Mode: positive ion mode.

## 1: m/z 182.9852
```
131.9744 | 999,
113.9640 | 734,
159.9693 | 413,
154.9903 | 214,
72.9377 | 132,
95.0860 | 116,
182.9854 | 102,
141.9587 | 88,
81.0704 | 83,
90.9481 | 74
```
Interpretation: Reads as inorganic or metal-containing ion. A better scan would help confirm this. Retention 607 s.

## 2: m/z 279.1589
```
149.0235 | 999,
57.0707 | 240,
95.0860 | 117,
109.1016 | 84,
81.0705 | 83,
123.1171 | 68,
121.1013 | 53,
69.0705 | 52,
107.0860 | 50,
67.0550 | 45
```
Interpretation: Likely formula C16H22O4 ([M+H]+, ion C16H23O4+). Class: Benzene and substituted derivatives. Retention 637 s.
Chance of each structure for C16H22O4 [M+H]+: 30% Dibutyl phthalate, CCCCOC(=O)c1ccccc1C(=O)OCCCC; 6% Diisobutyl phthalate, CC(C)COC(=O)c1ccccc1C(=O)OCC(C)C; 64% other
Peak assignments: 57.0707 = C4H9+; 67.0550 = C5H7+; 69.0705 = C5H9+; 81.0705 = C6H9+; 95.0860 = C7H11+; 107.0860 = C8H11+; 109.1016 = C8H13+; 121.1013 = C9H13+; 123.1171 = C9H15+; 149.0235 = C8H5O3+

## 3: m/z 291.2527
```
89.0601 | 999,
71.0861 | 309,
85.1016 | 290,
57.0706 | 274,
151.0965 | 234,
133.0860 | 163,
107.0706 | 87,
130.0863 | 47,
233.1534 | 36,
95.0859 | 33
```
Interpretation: Tentatively 2-[2-(2-decoxyethoxy)ethoxy]ethanol, CCCCCCCCCCOCCOCCOCCO or a related isomer (C16H34O4, [M+H]+). Class: Organooxygen compounds. Retention 617 s.
Chance of each structure for C16H34O4 [M+H]+: 52% 2-[2-(2-decoxyethoxy)ethoxy]ethanol, CCCCCCCCCCOCCOCCOCCO; 4% 2-[2-(2-decan-2-yloxyethoxy)ethoxy]ethanol, CCCCCCCCC(C)OCCOCCOCCO; 44% other
Peak assignments: 57.0706 = C4H9+; 71.0861 = C5H11+; 85.1016 = C6H13+; 107.0706 = C4H11O3+; 151.0965 = C6H15O4+

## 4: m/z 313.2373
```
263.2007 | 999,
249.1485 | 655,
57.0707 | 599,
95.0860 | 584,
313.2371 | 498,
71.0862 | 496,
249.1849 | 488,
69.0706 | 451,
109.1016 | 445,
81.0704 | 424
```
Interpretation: Likely formula C18H32O4 ([M+H]+, ion C18H33O4+). Retention 628 s.
Peak assignments: 57.0707 = C4H9+; 69.0706 = C5H9+; 71.0862 = C5H11+; 81.0704 = C6H9+; 95.0860 = C7H11+; 109.1016 = C8H13+; 249.1849 = C16H25O2+; 263.2007 = C17H27O2+; 313.2371 = C18H33O4+ precursor

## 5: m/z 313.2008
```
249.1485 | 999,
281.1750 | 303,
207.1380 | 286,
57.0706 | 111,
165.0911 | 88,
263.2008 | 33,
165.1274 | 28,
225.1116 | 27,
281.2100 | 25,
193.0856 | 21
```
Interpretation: Likely formula C17H28O5 ([M+H]+, ion C17H29O5+). Retention 622 s.
Peak assignments: 57.0706 = C4H9+; 165.0911 = C10H13O2+; 207.1380 = C13H19O2+; 249.1485 = C15H21O3+; 281.1750 = C16H25O4+

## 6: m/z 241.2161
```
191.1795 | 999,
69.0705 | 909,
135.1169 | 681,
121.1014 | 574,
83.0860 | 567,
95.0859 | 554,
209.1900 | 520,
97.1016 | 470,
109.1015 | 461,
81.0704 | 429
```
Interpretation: Likely formula C15H28O2 ([M+H]+, ion C15H29O2+). Class: Fatty Acyls. Retention 621 s.
Peak assignments: 69.0705 = C5H9+; 81.0704 = C6H9+; 83.0860 = C6H11+; 95.0859 = C7H11+; 97.1016 = C7H13+; 109.1015 = C8H13+; 121.1014 = C9H13+; 191.1795 = C14H23+; 209.1900 = C14H25O+

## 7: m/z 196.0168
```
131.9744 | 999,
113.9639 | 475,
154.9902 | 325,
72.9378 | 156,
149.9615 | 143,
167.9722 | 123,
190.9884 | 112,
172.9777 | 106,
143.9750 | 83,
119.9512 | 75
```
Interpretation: Reads as inorganic or metal-containing ion. Retention 639 s.

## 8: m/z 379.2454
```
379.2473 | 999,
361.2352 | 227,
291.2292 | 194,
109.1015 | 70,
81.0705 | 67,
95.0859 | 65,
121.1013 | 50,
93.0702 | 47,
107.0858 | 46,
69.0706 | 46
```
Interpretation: Likely formula C20H36O5 ([M+Na]+, ion C20H36NaO5+). Retention 621 s.
Peak assignments: 69.0706 = C5H9+; 81.0705 = C6H9+; 93.0702 = C7H9+; 95.0859 = C7H11+; 107.0858 = C8H11+; 109.1015 = C8H13+; 121.1013 = C9H13+; 361.2352 = C20H34NaO4+; 379.2473 = C20H36NaO5+ precursor

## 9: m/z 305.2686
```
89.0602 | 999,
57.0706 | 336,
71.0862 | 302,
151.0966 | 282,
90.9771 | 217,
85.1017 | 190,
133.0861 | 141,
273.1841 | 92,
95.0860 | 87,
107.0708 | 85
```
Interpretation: Tentatively 2-[2-(2-undecoxyethoxy)ethoxy]ethanol, CCCCCCCCCCCOCCOCCOCCO or a related isomer (C17H36O4, [M+H]+). Class: Organooxygen compounds. Retention 643 s.
Chance of each structure for C17H36O4 [M+H]+: 61% 2-[2-(2-undecoxyethoxy)ethoxy]ethanol, CCCCCCCCCCCOCCOCCOCCO; 39% other
Peak assignments: 57.0706 = C4H9+; 71.0862 = C5H11+; 85.1017 = C6H13+; 95.0860 = C7H11+; 107.0708 = C4H11O3+; 151.0966 = C6H15O4+

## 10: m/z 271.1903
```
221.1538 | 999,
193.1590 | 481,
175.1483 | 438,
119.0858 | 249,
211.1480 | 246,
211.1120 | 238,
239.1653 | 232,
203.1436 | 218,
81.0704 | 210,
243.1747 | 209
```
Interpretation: A weak lead: FA 14:2;O2 methyl ester, C15H26O4, [M+H]+. Retention 581 s.
Peak assignments: 81.0704 = C6H9+; 119.0858 = C9H11+; 175.1483 = C13H19+; 193.1590 = C13H21O+; 203.1436 = C14H19O+; 221.1538 = C14H21O2+; 239.1653 = C14H23O3+

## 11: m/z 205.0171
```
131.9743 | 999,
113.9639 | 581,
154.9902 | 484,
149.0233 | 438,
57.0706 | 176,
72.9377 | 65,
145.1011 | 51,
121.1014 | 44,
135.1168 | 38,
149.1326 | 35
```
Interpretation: Reads as inorganic or metal-containing ion. Retention 635 s.

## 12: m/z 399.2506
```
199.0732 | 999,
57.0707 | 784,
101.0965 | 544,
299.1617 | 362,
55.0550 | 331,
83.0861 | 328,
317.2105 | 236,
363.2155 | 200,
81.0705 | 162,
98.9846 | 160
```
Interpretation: [M+H]+ of C18H39O7P, probably Tri(butoxyethyl)phosphate, CCCCOCCOP(=O)(OCCOCCCC)OCCOCCCC. Class: Organic phosphoric acids and derivatives. Retention 630 s.
Chance of each structure for C18H39O7P [M+H]+: 80% Tri(butoxyethyl)phosphate, CCCCOCCOP(=O)(OCCOCCCC)OCCOCCCC; 4% tris[2-(2-methylpropoxy)ethyl] phosphate, CC(C)COCCOP(=O)(OCCOCC(C)C)OCCOCC(C)C; 16% other
Peak assignments: 55.0550 = C4H7+; 57.0707 = C4H9+ (*CCCC); 81.0705 = C6H9+; 83.0861 = C6H11+; 98.9846 = H4O4P+; 101.0965 = C6H13O+ (*CCOCCCC); 199.0732 = C6H16O5P+; 299.1617 = C12H28O6P+ (*OP(=O)(OCCOCCCC)OCCOCCCC)

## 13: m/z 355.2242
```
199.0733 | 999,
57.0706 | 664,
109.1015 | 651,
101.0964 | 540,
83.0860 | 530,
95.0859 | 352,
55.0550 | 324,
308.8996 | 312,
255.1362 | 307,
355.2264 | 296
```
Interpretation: Likely formula C16H35O6P ([M+H]+, ion C16H36O6P+). Retention 620 s.
Chance of each structure for C16H35O6P [M+H]+: 21% CCCCOCCOP(=O)(OCCCC)OCCOCCCC (in silico); 79% other
Peak assignments: 55.0550 = C4H7+; 57.0706 = C4H9+; 83.0860 = C6H11+; 95.0859 = C7H11+; 101.0964 = C6H13O+; 109.1015 = C8H13+; 199.0733 = C6H16O5P+; 255.1362 = C10H24O5P+; 355.2264 = C16H36O6P+ precursor

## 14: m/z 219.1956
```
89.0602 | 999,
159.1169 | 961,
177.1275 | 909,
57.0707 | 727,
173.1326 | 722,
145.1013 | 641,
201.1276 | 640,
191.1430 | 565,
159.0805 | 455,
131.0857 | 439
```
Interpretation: Likely formula C12H26O3 ([M+H]+, ion C12H27O3+). Retention 584 s.

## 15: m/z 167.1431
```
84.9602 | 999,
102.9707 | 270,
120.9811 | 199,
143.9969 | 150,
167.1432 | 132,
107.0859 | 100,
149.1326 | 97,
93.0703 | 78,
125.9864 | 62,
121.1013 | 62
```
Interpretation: Composition C11H19O+; not identified further. Much of the strong signal is not assigned to this ion. Retention 629 s.

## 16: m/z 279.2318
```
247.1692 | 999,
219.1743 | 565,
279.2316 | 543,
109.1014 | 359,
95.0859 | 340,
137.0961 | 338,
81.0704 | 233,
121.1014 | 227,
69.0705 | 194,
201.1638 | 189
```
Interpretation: Composition C18H31O2+; not identified further. Retention 610 s.
Peak assignments: 69.0705 = C5H9+; 81.0704 = C6H9+; 95.0859 = C7H11+; 109.1014 = C8H13+; 121.1014 = C9H13+; 137.0961 = C9H13O+; 201.1638 = C15H21+; 219.1743 = C15H23O+; 279.2316 = C18H31O2+ precursor

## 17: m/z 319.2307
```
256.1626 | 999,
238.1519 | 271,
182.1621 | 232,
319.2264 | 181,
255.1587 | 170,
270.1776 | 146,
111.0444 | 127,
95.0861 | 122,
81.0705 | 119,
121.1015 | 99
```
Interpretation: Ion formula probably C16H32NO5+. The selected precursor is its M+1 isotope peak. Retention 593 s.

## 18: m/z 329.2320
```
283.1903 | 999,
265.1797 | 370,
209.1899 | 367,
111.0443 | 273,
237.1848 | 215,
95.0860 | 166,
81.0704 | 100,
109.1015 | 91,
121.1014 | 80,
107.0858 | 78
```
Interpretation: Likely formula C18H32O5 ([M+H]+, ion C18H33O5+). Retention 632 s.
Peak assignments: 81.0704 = C6H9+; 95.0860 = C7H11+; 107.0858 = C8H11+; 109.1015 = C8H13+; 111.0443 = C6H7O2+; 121.1014 = C9H13+; 209.1899 = C14H25O+; 237.1848 = C15H25O2+; 265.1797 = C16H25O3+; 283.1903 = C16H27O4+

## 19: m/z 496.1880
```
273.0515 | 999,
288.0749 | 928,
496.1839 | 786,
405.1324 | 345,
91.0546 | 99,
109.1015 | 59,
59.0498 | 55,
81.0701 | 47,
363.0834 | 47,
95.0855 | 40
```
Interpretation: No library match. No confident formula. Low-mass fragments fit 109.1015 C8H13+, 91.0546 C7H7+, 59.0498 C3H7O+. Retention 602 s.

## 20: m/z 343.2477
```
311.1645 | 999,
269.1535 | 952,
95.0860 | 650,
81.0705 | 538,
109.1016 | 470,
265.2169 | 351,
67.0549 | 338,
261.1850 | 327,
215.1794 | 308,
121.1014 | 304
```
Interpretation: Likely formula C19H34O5 ([M+H]+, ion C19H35O5+). Retention 637 s.
Peak assignments: 67.0549 = C5H7+; 81.0705 = C6H9+; 95.0860 = C7H11+; 109.1016 = C8H13+; 121.1014 = C9H13+; 215.1794 = C16H23+; 261.1850 = C17H25O2+; 265.2169 = C17H29O2+

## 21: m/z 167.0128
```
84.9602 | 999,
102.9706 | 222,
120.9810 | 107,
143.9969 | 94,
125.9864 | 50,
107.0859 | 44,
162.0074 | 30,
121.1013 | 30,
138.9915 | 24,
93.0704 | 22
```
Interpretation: Reads as inorganic or metal-containing ion. Retention 589 s.

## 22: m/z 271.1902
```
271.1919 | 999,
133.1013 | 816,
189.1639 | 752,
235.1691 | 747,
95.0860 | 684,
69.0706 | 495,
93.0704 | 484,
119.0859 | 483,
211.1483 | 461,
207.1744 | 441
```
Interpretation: Likely formula C15H26O4 ([M+H]+, ion C15H27O4+). Retention 611 s.
Peak assignments: 69.0706 = C5H9+; 93.0704 = C7H9+; 95.0860 = C7H11+; 119.0859 = C9H11+; 133.1013 = C10H13+; 189.1639 = C14H21+; 207.1744 = C14H23O+; 235.1691 = C15H23O2+; 271.1919 = C15H27O4+ precursor

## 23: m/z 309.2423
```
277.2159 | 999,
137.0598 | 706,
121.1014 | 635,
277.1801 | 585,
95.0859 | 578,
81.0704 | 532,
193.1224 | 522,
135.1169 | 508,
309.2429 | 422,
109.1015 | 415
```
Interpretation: Composition C19H33O3+; not identified further. Retention 638 s.
Peak assignments: 81.0704 = C6H9+; 95.0859 = C7H11+; 109.1015 = C8H13+; 121.1014 = C9H13+; 135.1169 = C10H15+; 137.0598 = C8H9O2+; 193.1224 = C12H17O2+; 309.2429 = C19H33O3+ precursor

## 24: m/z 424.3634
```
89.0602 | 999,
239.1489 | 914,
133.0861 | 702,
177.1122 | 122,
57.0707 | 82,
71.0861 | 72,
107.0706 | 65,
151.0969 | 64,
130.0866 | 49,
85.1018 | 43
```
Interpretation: Likely Laureth-5, CCCCCCCCCCCCOCCOCCOCCOCCOCCO or a close isomer (C22H46O6, [M+NH4]+). Class: Organooxygen compounds. Retention 639 s.
Chance of each structure for C22H46O6 [M+NH4]+: 78% Laureth-5, CCCCCCCCCCCCOCCOCCOCCOCCOCCO; 22% other
Peak assignments: 57.0707 = C4H9+; 71.0861 = C5H11+; 85.1018 = C6H13+; 107.0706 = C4H11O3+; 151.0969 = C6H15O4+; 239.1489 = C10H23O6+

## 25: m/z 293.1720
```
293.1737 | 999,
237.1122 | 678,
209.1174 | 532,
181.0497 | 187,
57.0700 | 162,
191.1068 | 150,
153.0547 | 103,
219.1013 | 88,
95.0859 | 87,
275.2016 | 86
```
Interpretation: Composition C15H26NaO4+; not identified further. This ion alone may not settle the call. Retention 596 s.
Peak assignments: 57.0700 = C4H9+; 95.0859 = C7H11+; 153.0547 = C8H9O3+; 191.1068 = C12H15O2+; 209.1174 = C12H17O3+; 293.1737 = C15H26NaO4+ precursor

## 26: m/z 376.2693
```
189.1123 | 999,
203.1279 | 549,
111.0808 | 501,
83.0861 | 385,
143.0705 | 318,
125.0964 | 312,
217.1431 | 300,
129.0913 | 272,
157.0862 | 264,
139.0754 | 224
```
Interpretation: Likely formula C19H34O6 ([M+NH4]+, ion C19H38NO6+). Retention 638 s.
Peak assignments: 83.0861 = C6H11+; 111.0808 = C7H11O+; 125.0964 = C8H13O+; 129.0913 = C7H13O2+; 139.0754 = C8H11O2+; 143.0705 = C7H11O3+; 157.0862 = C8H13O3+; 189.1123 = C9H17O4+; 203.1279 = C10H19O4+

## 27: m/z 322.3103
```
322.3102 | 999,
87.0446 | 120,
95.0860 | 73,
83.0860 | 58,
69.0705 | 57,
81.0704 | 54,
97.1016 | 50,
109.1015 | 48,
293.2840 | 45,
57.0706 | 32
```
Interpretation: Composition C21H40NO+; not identified further. Retention 618 s.
Peak assignments: 57.0706 = C4H9+; 69.0705 = C5H9+; 81.0704 = C6H9+; 83.0860 = C6H11+; 95.0860 = C7H11+; 97.1016 = C7H13+; 109.1015 = C8H13+; 293.2840 = C20H37O+; 322.3102 = C21H40NO+ precursor

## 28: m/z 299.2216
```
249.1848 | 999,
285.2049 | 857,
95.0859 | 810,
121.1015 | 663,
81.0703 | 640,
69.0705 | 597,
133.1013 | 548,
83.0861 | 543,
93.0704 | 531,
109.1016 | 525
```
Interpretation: A weak lead: FA 16:2;O2 methyl ester, C17H30O4, [M+H]+. Retention 632 s.
Peak assignments: 69.0705 = C5H9+; 81.0703 = C6H9+; 83.0861 = C6H11+; 93.0704 = C7H9+; 95.0859 = C7H11+; 109.1016 = C8H13+; 121.1015 = C9H13+; 133.1013 = C10H13+; 249.1848 = C16H25O2+

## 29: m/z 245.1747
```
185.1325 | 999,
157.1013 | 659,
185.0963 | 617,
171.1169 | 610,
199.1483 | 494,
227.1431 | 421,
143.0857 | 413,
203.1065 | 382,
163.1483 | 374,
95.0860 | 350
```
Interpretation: Likely formula C13H24O4 ([M+H]+, ion C13H25O4+). Retention 586 s.
Chance of each structure for C13H24O4 [M+H]+: 20% 12-methoxy-12-oxododecanoic acid, COC(=O)CCCCCCCCCCC(=O)O; 11% Brassylic acid, O=C(O)CCCCCCCCCCCC(=O)O; 69% other
Peak assignments: 95.0860 = C7H11+; 143.0857 = C11H11+; 157.1013 = C12H13+; 163.1483 = C12H19+

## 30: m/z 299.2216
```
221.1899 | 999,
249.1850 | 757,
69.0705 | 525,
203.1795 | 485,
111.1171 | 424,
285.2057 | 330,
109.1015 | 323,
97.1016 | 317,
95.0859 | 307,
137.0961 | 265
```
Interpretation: A weak lead: FA 16:2;O2 methyl ester, C17H30O4, [M+H]+. Retention 610 s.
Peak assignments: 69.0705 = C5H9+; 95.0859 = C7H11+; 97.1016 = C7H13+; 109.1015 = C8H13+; 111.1171 = C8H15+; 137.0961 = C9H13O+; 203.1795 = C15H23+; 221.1899 = C15H25O+; 249.1850 = C16H25O2+

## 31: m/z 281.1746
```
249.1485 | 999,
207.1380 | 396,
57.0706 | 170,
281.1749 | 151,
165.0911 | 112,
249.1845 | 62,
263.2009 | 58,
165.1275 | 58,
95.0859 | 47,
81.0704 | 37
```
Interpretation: Likely formula C16H24O4 ([M+H]+, ion C16H25O4+). Retention 622 s.
Peak assignments: 57.0706 = C4H9+; 95.0859 = C7H11+; 165.0911 = C10H13O2+; 165.1275 = C11H17O+; 207.1380 = C13H19O2+; 249.1485 = C15H21O3+; 281.1749 = C16H25O4+ precursor

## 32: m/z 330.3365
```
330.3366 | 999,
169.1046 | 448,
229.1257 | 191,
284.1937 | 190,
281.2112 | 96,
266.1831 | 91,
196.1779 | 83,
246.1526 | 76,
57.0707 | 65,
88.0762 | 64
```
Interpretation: Ion formula probably C20H44NO2+. The call may need more than this one scan. Retention 623 s.

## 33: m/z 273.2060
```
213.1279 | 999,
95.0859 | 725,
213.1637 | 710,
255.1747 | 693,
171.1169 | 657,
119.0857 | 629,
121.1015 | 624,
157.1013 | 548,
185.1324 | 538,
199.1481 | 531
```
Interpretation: Ion formula probably C15H29O4+. Retention 628 s.
Peak assignments: 95.0859 = C7H11+; 119.0857 = C9H11+; 121.1015 = C9H13+; 157.1013 = C12H13+; 171.1169 = C13H15+; 185.1324 = C14H17+

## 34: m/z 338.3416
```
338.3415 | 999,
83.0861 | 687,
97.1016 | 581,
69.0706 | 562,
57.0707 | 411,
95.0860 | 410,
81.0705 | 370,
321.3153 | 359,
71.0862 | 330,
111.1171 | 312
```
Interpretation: Likely formula C22H43NO ([M+H]+, ion C22H44NO+). Class: Fatty Acyls. Retention 620 s.
Peak assignments: 57.0707 = C4H9+; 69.0706 = C5H9+; 71.0862 = C5H11+; 81.0705 = C6H9+; 83.0861 = C6H11+; 95.0860 = C7H11+; 97.1016 = C7H13+; 111.1171 = C8H15+; 321.3153 = C22H41O+; 338.3415 = C22H44NO+ precursor

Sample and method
Source given for the study: dissolved organic matter
Acquired on: Q Exactive Plus
Study design: An interlaboratory study of dissolved organic matter (DOM) analysed by LC-MS/MS. Sample types appear to include a DOM extract (A), dilutions or mixtures with M (A5M, A15M, A45M), M alone, and a solid-phase extraction blank. Triplicate injections per sample.
Preparation in this study: Solid-phase extraction (PPL) of DOM; LC-MS/MS on Q Exactive Plus, positive mode, MS2 acquisition.
Material: dissolved organic matter, PPL extract
Project: NIOZ data for DOM interlaboratory study
Keywords: NIOZ DOM interlaboratory study data
